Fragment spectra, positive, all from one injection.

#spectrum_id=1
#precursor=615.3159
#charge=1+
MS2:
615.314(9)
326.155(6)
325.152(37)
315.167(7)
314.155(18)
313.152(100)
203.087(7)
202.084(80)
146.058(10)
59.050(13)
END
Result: Likely Urobilinogen, CCC1=C(C)C(Cc2[nH]c(Cc3[nH]c(CC4NC(=O)C(C)=C4CC)c(C)c3CCC(=O)O)c(CCC(=O)O)c2C)NC1=O (C33H44N4O6, [M+Na]+). Class: Tetrapyrroles and derivatives. Retention 271 s.
Assigned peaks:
- m/z 59.050 C3H7O+
- m/z 146.058 C7H9NNaO+
- m/z 202.084 C10H13NNaO2+
- m/z 615.314 C33H44N4NaO6+ (precursor)
Ranked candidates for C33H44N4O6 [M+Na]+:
- Urobilinogen, CCC1=C(C)C(Cc2[nH]c(Cc3[nH]c(CC4NC(=O)C(C)=C4CC)c(C)c3CCC(=O)O)c(CCC(=O)O)c2C)NC1=O, p=0.72
- CCC1=C(C)C(Cc2[nH]c(Cc3[nH]c(CC4NC(=O)C(CC)=C4C)c(C)c3CCC(=O)O)c(CCC(=O)O)c2C)NC1=O, p=0.08
- something else, p=0.20

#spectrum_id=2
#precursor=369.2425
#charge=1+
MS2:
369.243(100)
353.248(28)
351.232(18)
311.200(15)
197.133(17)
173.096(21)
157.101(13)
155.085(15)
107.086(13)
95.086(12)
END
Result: Composition C24H33O3+; not identified further. Class: Steroids and steroid derivatives. Retention 272 s.
Assigned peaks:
- m/z 95.086 C7H11+
- m/z 107.086 C8H11+
- m/z 155.085 C12H11+
- m/z 157.101 C12H13+
- m/z 173.096 C12H13O+ (C12H20O2 lost)
- m/z 197.133 C15H17+ (C9H16O3 lost)
- m/z 311.200 C21H27O2+ (C3H6O lost)
- m/z 351.232 C24H31O2+ (H2O lost)
- m/z 369.243 C24H33O3+ (precursor)

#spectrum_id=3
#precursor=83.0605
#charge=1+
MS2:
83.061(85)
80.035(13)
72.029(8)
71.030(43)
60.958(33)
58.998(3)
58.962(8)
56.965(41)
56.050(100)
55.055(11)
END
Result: Composition C4H7N2+; not identified further. This scan alone may not settle the call. Retention 278 s.

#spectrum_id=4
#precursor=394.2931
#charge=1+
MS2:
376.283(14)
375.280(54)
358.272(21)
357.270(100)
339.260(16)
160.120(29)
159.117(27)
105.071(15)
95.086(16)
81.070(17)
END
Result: Ion formula probably C23H40NO4+. This scan alone may not settle the call. Retention 281 s.

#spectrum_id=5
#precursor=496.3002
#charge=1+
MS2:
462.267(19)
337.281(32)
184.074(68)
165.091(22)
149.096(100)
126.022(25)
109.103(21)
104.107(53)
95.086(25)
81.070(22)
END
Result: Fragments with one fitting formula: 104.107 C5H14NO+, 95.086 C7H11+, 81.070 C6H9+. Formula: undetermined. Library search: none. Retention 277 s.

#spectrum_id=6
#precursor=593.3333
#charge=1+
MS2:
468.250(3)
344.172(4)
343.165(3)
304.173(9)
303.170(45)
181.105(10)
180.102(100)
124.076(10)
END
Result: [M+H]+ of C33H44N4O6; best candidate, uncertain: Urobilinogen, CCC1=C(C)C(Cc2[nH]c(Cc3[nH]c(CC4NC(=O)C(C)=C4CC)c(C)c3CCC(=O)O)c(CCC(=O)O)c2C)NC1=O. Class: Tetrapyrroles and derivatives. Retention 270 s.
Assigned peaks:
- m/z 124.076 C7H10NO+
- m/z 180.102 C10H14NO2+
- m/z 303.170 C17H23N2O3+
Ranked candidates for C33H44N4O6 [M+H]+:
- Urobilinogen, CCC1=C(C)C(Cc2[nH]c(Cc3[nH]c(CC4NC(=O)C(C)=C4CC)c(C)c3CCC(=O)O)c(CCC(=O)O)c2C)NC1=O, p=0.65
- CCC1=C(C)C(Cc2[nH]c(Cc3[nH]c(CC4NC(=O)C(CC)=C4C)c(C)c3CCC(=O)O)c(CCC(=O)O)c2C)NC1=O, p=0.06
- something else, p=0.29

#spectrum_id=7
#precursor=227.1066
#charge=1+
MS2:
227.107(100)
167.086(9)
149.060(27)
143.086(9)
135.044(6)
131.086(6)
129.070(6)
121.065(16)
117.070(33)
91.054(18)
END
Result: [M+H]+ of C15H14O2; best candidate, uncertain: Pinosylvin methyl ether, COc1cc(O)cc(C=Cc2ccccc2)c1. Class: Stilbenes. Retention 294 s.
Assigned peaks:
- m/z 91.054 C7H7+ (C8H8O2 lost)
- m/z 117.070 C9H9+ (C6H6O2 lost)
- m/z 121.065 C8H9O+ (C7H6O lost)
- m/z 129.070 C10H9+ (C5H6O2 lost)
- m/z 131.086 C10H11+ (C5H4O2 lost)
- m/z 135.044 C8H7O2+ (C7H8 lost)
- m/z 143.086 C11H11+ (C4H4O2 lost)
- m/z 149.060 C9H9O2+ (C6H6 lost)
- m/z 167.086 C13H11+ (C2H4O2 lost)
- m/z 227.107 C15H15O2+ (precursor)
Ranked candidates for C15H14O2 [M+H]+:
- Pinosylvin methyl ether, COc1cc(O)cc(C=Cc2ccccc2)c1, p=0.65
- C=C1C(OC)=CC(=O)C1C=Cc1ccccc1, p=0.04
- 5-methoxy-2-[(E)-2-phenylethenyl]phenol, COc1ccc(C=Cc2ccccc2)c(O)c1, p=0.03
- something else, p=0.28

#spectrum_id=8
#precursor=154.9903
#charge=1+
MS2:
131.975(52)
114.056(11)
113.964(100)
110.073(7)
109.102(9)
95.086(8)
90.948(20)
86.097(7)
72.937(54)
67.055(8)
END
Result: Reads as inorganic or metal-containing ion. Retention 285 s.

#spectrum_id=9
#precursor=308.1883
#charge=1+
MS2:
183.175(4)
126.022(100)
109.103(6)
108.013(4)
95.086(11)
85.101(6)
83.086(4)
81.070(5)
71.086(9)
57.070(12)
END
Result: Ion C14H30NO4S+, likely [M+H]+ of C14H29NO4S; structure open. Class: Fatty Acyls. Retention 271 s.
Assigned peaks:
- m/z 57.070 C4H9+
- m/z 71.086 C5H11+
- m/z 81.070 C6H9+
- m/z 85.101 C6H13+
- m/z 95.086 C7H11+
- m/z 126.022 C2H8NO3S+ (C12H22O lost)
Ranked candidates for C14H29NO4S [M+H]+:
- Tau-C12:0, CCCCCCCCCCCC(=O)NCCS(=O)(=O)O, p=0.20
- something else, p=0.80

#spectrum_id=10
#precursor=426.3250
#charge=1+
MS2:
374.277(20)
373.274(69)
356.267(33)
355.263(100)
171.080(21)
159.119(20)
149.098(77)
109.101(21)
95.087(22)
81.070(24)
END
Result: Fragments with one fitting formula: 109.101 C8H13+, 95.087 C7H11+, 81.070 C6H9+. Formula: undetermined. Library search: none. Retention 284 s.

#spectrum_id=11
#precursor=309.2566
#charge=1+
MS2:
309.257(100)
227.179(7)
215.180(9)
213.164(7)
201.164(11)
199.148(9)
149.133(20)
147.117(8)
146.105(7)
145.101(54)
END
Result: Ion formula probably C23H33+. Possibly formed in the source. Retention 288 s.
Assigned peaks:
- m/z 145.101 C11H13+ (C12H20 lost)
- m/z 147.117 C11H15+ (C12H18 lost)
- m/z 149.133 C11H17+ (C12H16 lost)
- m/z 199.148 C15H19+ (C8H14 lost)
- m/z 201.164 C15H21+ (C8H12 lost)
- m/z 213.164 C16H21+ (C7H12 lost)
- m/z 215.180 C16H23+ (C7H10 lost)
- m/z 227.179 C17H23+ (C6H10 lost)
- m/z 309.257 C23H33+ (precursor)

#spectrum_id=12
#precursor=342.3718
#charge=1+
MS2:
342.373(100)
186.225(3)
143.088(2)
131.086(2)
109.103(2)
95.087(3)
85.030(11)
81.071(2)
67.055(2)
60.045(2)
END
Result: Ion formula probably C22H48NO+. This spectrum alone may not be enough to confirm it. Retention 296 s.

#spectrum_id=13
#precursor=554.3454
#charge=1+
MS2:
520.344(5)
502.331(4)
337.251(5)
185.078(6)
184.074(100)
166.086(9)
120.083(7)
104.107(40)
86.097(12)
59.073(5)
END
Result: A weak lead: PC 18:0;O, C26H52NO9P, [M+H]+. Retention 283 s.
Assigned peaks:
- m/z 86.097 C5H12N+
- m/z 104.107 C5H14NO+
- m/z 166.086 C9H12NO2+
- m/z 184.074 C5H15NO4P+
- m/z 337.251 C17H38O4P+

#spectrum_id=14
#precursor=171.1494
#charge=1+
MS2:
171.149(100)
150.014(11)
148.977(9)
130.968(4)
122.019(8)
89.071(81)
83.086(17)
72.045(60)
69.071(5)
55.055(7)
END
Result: [M+H]+ of C9H18N2O; best candidate, uncertain: 3-Cyclohexyl-1,1-dimethylurea, CN(C)C(=O)NC1CCCCC1. Retention 274 s.
Assigned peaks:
- m/z 55.055 C4H7+ (C5H12N2O lost)
- m/z 69.071 C5H9+ (C4H10N2O lost)
- m/z 72.045 C3H6NO+ (C6H13N lost)
- m/z 83.086 C6H11+ (C3H8N2O lost)
- m/z 89.071 C3H9N2O+ (C6H10 lost)
- m/z 171.149 C9H19N2O+ (precursor)
Ranked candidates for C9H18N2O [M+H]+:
- 3-Cyclohexyl-1,1-dimethylurea, CN(C)C(=O)NC1CCCCC1, p=0.62
- something else, p=0.38

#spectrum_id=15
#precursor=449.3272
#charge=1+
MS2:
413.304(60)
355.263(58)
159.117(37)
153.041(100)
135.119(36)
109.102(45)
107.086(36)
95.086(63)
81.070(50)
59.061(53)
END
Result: Composition C27H45O5+; not identified further. This scan alone may not settle the call. Some main peaks are unassigned, so the spectrum may be mixed. Retention 285 s.

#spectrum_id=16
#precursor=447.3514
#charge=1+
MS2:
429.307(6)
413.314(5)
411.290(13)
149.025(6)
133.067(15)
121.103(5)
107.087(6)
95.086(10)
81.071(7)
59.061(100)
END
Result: Fragments with one fitting formula: 95.086 C7H11+, 81.071 C6H9+, 59.061 C2H7N2+. Formula: undetermined. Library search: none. Retention 287 s.

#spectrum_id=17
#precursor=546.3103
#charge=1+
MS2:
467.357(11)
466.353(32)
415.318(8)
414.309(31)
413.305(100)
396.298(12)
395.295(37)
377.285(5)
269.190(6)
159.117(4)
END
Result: Ion formula probably C27H48NO8S+. This scan alone may not settle the call. Retention 270 s.

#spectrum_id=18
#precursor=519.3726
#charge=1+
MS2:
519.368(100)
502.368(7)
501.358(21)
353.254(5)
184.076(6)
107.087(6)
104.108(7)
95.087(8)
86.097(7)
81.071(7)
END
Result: Fragments with one fitting formula: 95.087 C7H11+, 86.097 C5H12N+, 81.071 C6H9+. Formula: undetermined. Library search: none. Retention 283 s.

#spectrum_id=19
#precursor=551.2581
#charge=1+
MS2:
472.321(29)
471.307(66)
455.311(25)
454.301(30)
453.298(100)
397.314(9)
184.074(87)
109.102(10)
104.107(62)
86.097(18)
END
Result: Fragments with one fitting formula: 104.107 C5H14NO+, 86.097 C5H12N+. Formula: undetermined. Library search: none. Retention 272 s.

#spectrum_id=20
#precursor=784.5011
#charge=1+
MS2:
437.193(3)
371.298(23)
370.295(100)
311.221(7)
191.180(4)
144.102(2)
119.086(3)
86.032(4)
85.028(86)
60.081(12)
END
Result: Fragments with one fitting formula: 85.028 C4H5O2+, 60.081 C3H10N+. Formula: undetermined. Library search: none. Retention 295 s.

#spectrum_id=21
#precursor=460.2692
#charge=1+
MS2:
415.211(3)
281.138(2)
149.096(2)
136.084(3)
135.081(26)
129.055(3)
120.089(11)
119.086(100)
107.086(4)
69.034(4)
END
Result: Fragments with one fitting formula: 119.086 C9H11+. Formula: undetermined. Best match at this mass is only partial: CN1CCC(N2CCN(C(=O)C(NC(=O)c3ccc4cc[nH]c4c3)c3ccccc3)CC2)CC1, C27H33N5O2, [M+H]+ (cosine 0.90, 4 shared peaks). Retention 295 s.

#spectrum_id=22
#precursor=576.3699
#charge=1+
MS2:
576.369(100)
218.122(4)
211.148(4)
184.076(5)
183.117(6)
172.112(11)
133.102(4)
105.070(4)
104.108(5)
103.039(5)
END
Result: Fragments with one fitting formula: 172.112 C12H14N+, 133.102 C10H13+, 105.070 C8H9+, 103.039 C4H7O3+. Formula: undetermined. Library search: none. Retention 282 s.

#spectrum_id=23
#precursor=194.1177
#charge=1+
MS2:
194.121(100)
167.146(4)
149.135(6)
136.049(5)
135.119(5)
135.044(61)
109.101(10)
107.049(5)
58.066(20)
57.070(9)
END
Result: Neutral losses: C3H9N to 135.044. Tentative formulas, best first: C11H16NO2+ (52% of fragment height). The first would be C11H15NO2 as [M+H]+. Assuming C11H16NO2+: assigned ions: 135.044 C8H7O2+, 109.101 C8H13+, 107.049 C7H7O+, 58.066 C3H8N+, 57.070 C4H9+. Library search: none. Retention 280 s.

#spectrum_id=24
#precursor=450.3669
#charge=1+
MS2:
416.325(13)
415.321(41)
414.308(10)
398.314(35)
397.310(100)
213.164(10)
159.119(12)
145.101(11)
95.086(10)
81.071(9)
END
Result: Fragments with one fitting formula: 145.101 C11H13+, 95.086 C7H11+, 81.071 C6H9+. Formula: undetermined. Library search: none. Retention 274 s.

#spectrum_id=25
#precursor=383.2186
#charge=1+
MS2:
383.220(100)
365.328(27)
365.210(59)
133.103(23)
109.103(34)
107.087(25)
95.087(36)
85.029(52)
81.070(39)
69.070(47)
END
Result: Tentatively Iloprost, CC#CCC(C)C(O)C=CC1C(O)CC2CC(=CCCCC(=O)O)CC21 or a related isomer (C22H32O4, [M+Na]+). Retention 284 s.

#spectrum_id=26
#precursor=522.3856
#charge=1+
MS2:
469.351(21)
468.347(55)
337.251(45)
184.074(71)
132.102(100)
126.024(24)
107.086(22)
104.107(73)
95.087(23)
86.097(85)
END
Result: Fragments with one fitting formula: 107.086 C8H11+, 104.107 C5H14NO+, 95.087 C7H11+, 86.097 C5H12N+. Formula: undetermined. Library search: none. Retention 278 s.

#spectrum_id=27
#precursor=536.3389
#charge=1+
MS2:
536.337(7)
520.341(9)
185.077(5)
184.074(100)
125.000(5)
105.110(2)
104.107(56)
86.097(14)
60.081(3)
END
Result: A weak lead: LPC 18:2;O, C26H50NO8P, [M+H]+. Retention 280 s.
Assigned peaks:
- m/z 86.097 C5H12N+
- m/z 104.107 C5H14NO+
- m/z 125.000 C2H6O4P+
- m/z 184.074 C5H15NO4P+
- m/z 536.337 C26H51NO8P+ (precursor)

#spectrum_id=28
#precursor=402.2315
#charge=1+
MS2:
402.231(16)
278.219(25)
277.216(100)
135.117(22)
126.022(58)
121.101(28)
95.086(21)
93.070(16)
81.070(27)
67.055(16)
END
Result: A weak lead: FA 18:3;O amide of taurine, C20H35NO5S, [M+H]+. Retention 284 s.
Assigned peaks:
- m/z 67.055 C5H7+
- m/z 81.070 C6H9+
- m/z 93.070 C7H9+
- m/z 95.086 C7H11+
- m/z 121.101 C9H13+
- m/z 126.022 C2H8NO3S+
- m/z 135.117 C10H15+
- m/z 277.216 C18H29O2+ (C2H7NO3S lost)
- m/z 402.231 C20H36NO5S+ (precursor)

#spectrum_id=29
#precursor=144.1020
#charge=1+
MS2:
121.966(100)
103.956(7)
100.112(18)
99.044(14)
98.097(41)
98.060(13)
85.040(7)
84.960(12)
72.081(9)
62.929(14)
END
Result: Composition C7H14NO2+; not identified further. Some main peaks are unassigned, so the spectrum may be mixed. Retention 287 s.

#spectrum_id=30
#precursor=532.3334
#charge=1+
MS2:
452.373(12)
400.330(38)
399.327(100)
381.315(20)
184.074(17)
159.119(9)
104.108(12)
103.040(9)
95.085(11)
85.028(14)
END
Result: Ion formula probably C23H50NO12+. This spectrum alone may not be enough to confirm it. Some main peaks are unassigned, so the spectrum may be mixed. Retention 275 s.

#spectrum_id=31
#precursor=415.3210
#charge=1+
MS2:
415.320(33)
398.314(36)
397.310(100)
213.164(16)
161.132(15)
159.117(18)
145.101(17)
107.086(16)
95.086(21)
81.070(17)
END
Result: Likely trihydroxycholestanoic acid, CC(CCCC(C)C1CCC2C3C(O)CC4CC(O)CCC4(C)C3CC(O)C12C)C(=O)O or a close isomer (C27H46O5, [M+H-2H2O]+). Class: Steroids and steroid derivatives. Retention 272 s.
Assigned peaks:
- m/z 81.070 C6H9+
- m/z 95.086 C7H11+
- m/z 107.086 C8H11+
- m/z 145.101 C11H13+
- m/z 159.117 C12H15+
- m/z 161.132 C12H17+
- m/z 213.164 C16H21+
- m/z 397.310 C27H41O2+ (H2O lost)
- m/z 415.320 C27H43O3+ (precursor)
Ranked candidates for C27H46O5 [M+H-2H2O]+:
- trihydroxycholestanoic acid, CC(CCCC(C)C1CCC2C3C(O)CC4CC(O)CCC4(C)C3CC(O)C12C)C(=O)O, p=0.21
- CC(CCCC(C)C1CC(O)C2C3C(O)CC4CC(O)CCC4(C)C3CCC12C)C(=O)O, p=0.06
- CCC1C(O)C2C(CC(O)C3(C)C(C(C)CC(C)C(=O)O)CCC23)C2(C)CCC(O)CC12, p=0.04
- something else, p=0.69

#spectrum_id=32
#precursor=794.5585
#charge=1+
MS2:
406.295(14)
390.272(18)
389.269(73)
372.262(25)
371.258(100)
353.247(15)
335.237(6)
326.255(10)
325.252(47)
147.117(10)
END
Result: Ion formula probably C48H76NO8+. This ion alone may not settle the call. Retention 293 s.
Assigned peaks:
- m/z 147.117 C11H15+
- m/z 325.252 C23H33O+
- m/z 335.237 C24H31O+
- m/z 353.247 C24H33O2+
- m/z 371.258 C24H35O3+
- m/z 389.269 C24H37O4+
- m/z 406.295 C24H40NO4+

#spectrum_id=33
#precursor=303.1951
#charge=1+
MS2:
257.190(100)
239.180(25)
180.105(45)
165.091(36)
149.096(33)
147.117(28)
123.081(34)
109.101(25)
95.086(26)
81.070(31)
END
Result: Ion C19H27O3+, likely [M+H]+ of C19H26O3; structure open. Retention 292 s.
Assigned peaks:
- m/z 81.070 C6H9+
- m/z 95.086 C7H11+
- m/z 109.101 C8H13+ (C11H14O3 lost)
- m/z 123.081 C8H11O+ (C11H16O2 lost)
- m/z 147.117 C11H15+ (C8H12O3 lost)
- m/z 149.096 C10H13O+ (C9H14O2 lost)
- m/z 165.091 C10H13O2+ (C9H14O lost)
- m/z 239.180 C18H23+ (CH2O2 + H2O lost)
- m/z 257.190 C18H25O+ (CH2O2 lost)
Ranked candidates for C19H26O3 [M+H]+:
- CC12CCCC3(OC1=O)C2CCC12CC(=O)C(CCC13C)C2, p=0.13
- CC12CCCC3(COC1=O)C1CCC4CC1(CCC23)CC4=O, p=0.11
- something else, p=0.76

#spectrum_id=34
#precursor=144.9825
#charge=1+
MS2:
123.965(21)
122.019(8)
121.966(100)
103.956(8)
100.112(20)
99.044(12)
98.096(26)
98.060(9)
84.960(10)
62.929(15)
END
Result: Reads as inorganic or metal-containing ion. This scan alone may not settle the call. Retention 286 s.

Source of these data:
Species: Mus musculus
MS platform: Q-Exactive
Preparation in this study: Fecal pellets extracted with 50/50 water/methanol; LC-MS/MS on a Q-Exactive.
Material: feces
Extract: 50/50 water/methanol
Treatment: intermittent hypoxia (IHH)
Medium: high-fat diet
Genotype: LDLR knockout
Setting: In chamber
Dose: 8 weeks
Time: collection 17
Latitude and longitude as deposited: 32.84 N, 117.26 W
Cage: 1
Title: Mouse Fecal Metabolites
Keywords: Mouse, Fecal, Feces
MassIVE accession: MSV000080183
